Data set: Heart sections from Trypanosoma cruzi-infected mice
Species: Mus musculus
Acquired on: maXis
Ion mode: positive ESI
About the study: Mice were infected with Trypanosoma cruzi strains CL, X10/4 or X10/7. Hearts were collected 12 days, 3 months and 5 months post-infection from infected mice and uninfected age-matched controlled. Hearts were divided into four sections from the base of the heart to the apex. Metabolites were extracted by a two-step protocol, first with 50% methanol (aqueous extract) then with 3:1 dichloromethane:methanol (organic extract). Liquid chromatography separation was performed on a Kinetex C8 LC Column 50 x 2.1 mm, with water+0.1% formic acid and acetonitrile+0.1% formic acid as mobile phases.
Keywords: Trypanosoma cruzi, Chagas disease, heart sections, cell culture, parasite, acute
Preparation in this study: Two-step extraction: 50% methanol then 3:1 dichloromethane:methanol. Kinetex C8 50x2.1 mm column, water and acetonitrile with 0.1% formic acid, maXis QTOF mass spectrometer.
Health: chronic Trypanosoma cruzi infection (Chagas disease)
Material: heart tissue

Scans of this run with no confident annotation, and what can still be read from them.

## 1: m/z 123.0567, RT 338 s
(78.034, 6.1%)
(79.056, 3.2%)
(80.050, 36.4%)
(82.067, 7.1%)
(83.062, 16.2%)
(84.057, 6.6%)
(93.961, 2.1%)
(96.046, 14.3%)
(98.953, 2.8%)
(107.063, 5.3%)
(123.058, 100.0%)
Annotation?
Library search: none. No confident formula. Precursor loses HCN to 96.046, HNCO to 80.050. Small ions: 80.050 C5H6N+.

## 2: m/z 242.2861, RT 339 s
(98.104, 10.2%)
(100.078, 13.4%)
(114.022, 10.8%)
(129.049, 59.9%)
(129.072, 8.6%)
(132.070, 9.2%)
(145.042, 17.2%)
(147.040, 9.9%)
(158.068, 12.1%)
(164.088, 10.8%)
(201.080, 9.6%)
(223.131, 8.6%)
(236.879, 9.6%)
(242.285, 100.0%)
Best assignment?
Tentative composition C16H36N+. This scan alone may not settle the call. Some main peaks are unassigned, so the spectrum may be mixed.

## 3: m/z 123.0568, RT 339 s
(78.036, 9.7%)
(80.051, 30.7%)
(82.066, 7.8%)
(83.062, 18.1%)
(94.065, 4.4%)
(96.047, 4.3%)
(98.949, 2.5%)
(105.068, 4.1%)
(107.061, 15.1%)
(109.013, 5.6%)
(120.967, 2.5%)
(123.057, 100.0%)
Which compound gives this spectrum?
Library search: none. No confident formula. Precursor loses HCN to 96.047, HNCO to 80.051, CH3NO to 78.036.

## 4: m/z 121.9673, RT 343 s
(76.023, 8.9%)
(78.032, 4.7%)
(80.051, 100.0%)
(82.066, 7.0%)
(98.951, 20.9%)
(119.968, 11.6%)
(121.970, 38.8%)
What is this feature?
Likely inorganic or metal-containing ion. This scan alone may not settle the call. Estimated probability 0.74.

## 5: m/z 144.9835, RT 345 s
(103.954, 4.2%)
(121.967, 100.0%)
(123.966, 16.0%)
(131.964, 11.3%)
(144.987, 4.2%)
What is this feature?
Likely inorganic or metal-containing ion. Estimated probability 0.80.

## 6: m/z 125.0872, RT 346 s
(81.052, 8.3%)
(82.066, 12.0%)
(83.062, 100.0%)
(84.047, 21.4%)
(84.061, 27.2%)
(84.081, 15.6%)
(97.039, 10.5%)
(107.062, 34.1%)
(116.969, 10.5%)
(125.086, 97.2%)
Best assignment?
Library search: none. No confident formula.

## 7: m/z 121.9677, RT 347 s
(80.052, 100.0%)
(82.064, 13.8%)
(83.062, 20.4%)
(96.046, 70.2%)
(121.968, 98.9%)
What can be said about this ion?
Likely iron adduct ion: FeC4H4N+. This scan alone may not settle the call. Estimated probability 0.94.

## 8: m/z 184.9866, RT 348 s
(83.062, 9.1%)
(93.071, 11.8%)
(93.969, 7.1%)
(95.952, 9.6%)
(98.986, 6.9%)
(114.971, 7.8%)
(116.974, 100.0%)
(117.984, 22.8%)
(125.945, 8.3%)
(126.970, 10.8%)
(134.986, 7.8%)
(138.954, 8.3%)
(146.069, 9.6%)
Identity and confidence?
Likely inorganic or metal-containing ion. This scan alone may not settle the call. Estimated probability 0.78.

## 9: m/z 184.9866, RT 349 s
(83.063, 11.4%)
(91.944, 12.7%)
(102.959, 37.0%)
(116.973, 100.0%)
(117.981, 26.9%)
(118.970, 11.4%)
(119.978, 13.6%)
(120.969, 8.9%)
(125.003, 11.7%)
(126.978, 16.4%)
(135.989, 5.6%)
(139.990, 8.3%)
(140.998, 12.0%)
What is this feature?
Likely inorganic or metal-containing ion. Estimated probability 0.80.

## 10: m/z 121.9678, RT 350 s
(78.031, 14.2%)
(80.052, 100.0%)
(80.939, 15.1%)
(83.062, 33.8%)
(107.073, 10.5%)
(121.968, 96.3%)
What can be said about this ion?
Likely iron adduct ion: FeC4H4N+. This scan alone may not settle the call. Estimated probability 0.92.

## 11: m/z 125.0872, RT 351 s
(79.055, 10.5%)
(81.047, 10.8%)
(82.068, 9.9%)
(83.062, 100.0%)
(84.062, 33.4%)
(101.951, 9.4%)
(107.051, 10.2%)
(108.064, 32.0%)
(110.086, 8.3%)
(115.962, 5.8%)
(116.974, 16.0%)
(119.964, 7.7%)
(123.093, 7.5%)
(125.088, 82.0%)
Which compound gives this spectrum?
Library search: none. No confident formula.

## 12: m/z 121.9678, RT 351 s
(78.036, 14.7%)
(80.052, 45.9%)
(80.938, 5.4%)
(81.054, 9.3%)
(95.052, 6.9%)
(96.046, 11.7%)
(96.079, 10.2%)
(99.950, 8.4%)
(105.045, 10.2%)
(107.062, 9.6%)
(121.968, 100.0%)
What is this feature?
Likely iron adduct ion: FeC4H4N+. This scan alone may not settle the call. Estimated probability 0.89.

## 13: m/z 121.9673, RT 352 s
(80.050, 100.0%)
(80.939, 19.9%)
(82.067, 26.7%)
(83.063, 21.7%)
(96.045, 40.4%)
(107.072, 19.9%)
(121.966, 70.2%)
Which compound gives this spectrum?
Likely inorganic or metal-containing ion. This scan alone may not settle the call. Estimated probability 0.73.

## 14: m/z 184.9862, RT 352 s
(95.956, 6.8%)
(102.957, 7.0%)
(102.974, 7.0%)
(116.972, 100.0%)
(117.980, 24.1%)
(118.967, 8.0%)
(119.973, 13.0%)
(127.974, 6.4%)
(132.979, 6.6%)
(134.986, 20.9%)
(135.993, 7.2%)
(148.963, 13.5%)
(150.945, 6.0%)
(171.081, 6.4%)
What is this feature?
Likely inorganic or metal-containing ion. This scan alone may not settle the call. Estimated probability 0.78.

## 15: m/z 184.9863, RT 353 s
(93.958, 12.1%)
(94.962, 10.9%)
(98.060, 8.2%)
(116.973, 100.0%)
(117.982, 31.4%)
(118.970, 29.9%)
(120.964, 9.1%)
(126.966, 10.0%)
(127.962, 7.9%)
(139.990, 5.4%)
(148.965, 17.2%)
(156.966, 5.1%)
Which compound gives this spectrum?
Likely inorganic or metal-containing ion. Estimated probability 0.80.

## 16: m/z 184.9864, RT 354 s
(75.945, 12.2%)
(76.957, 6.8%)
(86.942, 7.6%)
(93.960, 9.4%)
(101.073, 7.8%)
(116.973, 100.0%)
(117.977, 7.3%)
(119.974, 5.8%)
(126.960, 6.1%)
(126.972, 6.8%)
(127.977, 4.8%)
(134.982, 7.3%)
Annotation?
Likely inorganic or metal-containing ion. Estimated probability 0.80.

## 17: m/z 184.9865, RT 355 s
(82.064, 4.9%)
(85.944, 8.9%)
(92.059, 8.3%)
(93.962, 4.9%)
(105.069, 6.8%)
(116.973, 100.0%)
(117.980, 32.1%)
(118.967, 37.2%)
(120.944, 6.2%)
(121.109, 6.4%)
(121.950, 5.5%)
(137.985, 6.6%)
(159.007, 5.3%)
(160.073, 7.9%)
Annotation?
Likely inorganic or metal-containing ion. Estimated probability 0.80.

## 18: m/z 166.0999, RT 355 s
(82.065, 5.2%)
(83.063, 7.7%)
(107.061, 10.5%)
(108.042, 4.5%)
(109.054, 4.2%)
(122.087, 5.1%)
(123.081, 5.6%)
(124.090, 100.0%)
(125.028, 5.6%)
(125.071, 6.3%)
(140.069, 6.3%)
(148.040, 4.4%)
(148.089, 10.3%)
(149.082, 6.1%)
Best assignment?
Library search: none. No confident formula. Precursor loses H2O to 148.089, C2H2O to 124.090.

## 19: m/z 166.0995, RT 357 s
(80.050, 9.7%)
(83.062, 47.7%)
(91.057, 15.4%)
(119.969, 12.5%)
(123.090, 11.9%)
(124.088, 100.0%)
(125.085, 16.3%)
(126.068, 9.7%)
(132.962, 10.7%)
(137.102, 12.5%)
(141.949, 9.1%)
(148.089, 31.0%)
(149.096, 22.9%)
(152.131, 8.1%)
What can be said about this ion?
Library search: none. No confident formula. Precursor loses H2O to 148.089, C2H2O to 124.088. Small ions: 83.062 C4H7N2+, 80.050 C5H6N+.

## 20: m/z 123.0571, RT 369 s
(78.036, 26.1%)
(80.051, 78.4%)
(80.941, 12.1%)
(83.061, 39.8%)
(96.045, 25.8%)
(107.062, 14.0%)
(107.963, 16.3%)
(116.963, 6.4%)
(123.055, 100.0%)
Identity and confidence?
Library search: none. No confident formula. Precursor loses HCN to 96.045, HNCO to 80.051, CH3NO to 78.036. Small ions: 83.061 C4H7N2+, 80.051 C5H6N+.

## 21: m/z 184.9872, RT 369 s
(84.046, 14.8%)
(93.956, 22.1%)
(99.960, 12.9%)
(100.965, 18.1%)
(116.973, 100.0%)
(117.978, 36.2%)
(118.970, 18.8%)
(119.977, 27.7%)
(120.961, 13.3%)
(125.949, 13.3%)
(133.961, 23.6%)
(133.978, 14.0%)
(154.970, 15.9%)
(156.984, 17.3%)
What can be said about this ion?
Likely inorganic or metal-containing ion. This scan alone may not settle the call. Estimated probability 0.78.

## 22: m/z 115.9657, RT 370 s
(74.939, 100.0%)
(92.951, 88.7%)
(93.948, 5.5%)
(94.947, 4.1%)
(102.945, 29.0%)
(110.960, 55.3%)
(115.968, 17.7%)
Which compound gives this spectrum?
Likely inorganic or metal-containing ion. Estimated probability 0.80.

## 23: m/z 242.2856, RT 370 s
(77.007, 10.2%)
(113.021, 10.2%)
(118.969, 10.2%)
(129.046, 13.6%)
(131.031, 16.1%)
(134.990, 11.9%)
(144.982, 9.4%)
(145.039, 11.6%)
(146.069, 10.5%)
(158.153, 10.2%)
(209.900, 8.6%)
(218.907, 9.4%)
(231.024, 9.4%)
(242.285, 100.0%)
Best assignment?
Tentative composition C16H36N+. This scan alone may not settle the call. Some main peaks are unassigned, so the spectrum may be mixed.

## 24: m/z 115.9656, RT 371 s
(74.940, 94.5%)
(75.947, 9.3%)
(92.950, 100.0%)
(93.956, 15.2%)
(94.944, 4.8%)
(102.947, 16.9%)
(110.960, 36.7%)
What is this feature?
Likely inorganic or metal-containing ion. Estimated probability 0.80.

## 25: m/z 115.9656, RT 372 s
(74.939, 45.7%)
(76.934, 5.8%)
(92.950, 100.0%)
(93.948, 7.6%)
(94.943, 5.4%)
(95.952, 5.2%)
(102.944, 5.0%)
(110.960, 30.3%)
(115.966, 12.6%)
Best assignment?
Likely inorganic or metal-containing ion. Estimated probability 0.80.

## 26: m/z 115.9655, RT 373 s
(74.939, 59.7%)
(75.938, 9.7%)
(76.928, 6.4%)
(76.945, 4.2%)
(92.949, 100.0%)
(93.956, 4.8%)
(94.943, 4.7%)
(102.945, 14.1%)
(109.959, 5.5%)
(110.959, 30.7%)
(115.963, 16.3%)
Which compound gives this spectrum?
Likely inorganic or metal-containing ion. Estimated probability 0.80.

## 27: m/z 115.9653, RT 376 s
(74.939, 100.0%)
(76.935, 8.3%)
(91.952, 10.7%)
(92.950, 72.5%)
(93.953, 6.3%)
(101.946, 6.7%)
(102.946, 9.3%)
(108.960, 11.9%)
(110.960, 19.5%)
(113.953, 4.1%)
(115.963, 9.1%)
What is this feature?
Likely inorganic or metal-containing ion. Estimated probability 0.80.

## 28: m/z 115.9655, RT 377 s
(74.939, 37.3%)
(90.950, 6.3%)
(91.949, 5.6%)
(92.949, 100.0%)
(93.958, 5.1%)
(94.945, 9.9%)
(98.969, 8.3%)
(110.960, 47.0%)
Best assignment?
Likely inorganic or metal-containing ion. Estimated probability 0.80.

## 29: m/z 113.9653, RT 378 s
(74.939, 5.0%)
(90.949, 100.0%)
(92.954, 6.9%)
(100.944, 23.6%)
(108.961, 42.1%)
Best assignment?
Likely iron adduct ion: FeC2H4NO+. This scan alone may not settle the call. Estimated probability 0.94.
